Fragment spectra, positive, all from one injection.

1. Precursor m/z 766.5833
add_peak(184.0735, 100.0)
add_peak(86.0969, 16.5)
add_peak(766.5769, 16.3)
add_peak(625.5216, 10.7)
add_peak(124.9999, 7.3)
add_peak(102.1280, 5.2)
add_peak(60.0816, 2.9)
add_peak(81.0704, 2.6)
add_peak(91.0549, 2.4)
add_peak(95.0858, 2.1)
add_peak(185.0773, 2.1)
By mass alone: 102.1280 C6H16N+, 86.0969 C5H12N+. Retention time: 8.1 min.

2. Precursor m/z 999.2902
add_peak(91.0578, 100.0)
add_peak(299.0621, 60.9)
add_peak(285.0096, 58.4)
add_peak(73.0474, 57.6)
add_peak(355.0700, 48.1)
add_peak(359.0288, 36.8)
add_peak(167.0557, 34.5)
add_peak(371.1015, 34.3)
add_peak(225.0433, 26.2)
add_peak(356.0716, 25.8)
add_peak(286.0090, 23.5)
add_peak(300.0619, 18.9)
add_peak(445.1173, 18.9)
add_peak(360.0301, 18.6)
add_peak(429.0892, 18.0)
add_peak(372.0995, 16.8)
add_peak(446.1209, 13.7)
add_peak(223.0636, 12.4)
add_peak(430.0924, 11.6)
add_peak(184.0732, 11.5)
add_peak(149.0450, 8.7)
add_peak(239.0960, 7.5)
Reads as siloxane background ion. Confidence 0.95. Retention time: 8.1 min.

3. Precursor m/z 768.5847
add_peak(184.0735, 100.0) <C5H15NO4P+>
add_peak(133.1013, 54.8) <C10H13+>
add_peak(86.0970, 17.6) <C5H12N+>
add_peak(768.5900, 16.1) <C44H83NO7P+ precursor>
add_peak(124.9999, 8.3) <C2H6O4P+>
add_peak(91.0546, 7.9) <C7H7+>
add_peak(153.0913, 7.6) <C9H13O2+>
add_peak(751.5511, 7.2)
add_peak(69.0342, 4.8) <C4H5O+>
add_peak(57.0708, 4.1) <C4H9+>
add_peak(171.1022, 4.0) <C9H15O3+>
add_peak(60.0816, 3.9)
add_peak(455.3745, 3.8)
add_peak(85.0652, 3.1)
add_peak(627.5310, 2.6)
add_peak(147.0803, 2.3)
add_peak(81.0703, 2.3)
add_peak(105.0702, 2.2)
add_peak(71.0861, 2.2)
add_peak(95.0858, 2.1)
add_peak(185.0772, 2.1)
add_peak(437.3636, 2.1)
Composition C44H83NO7P+; not identified further. Likely class: Glycerophospholipids. This scan alone may not settle the call. Confidence 0.92. Retention time: 8.1 min.

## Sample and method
Organism or sample type: Homo sapiens
Method: positive mode LC-MS, Q Exactive
Material: cancer cell extract
Treatment: sunitinib
Data set: Identification of a high-order synergistic combination of repurposed drugs to treat sunitinib-resistant renal cell carcinoma
Tags: cancer cells
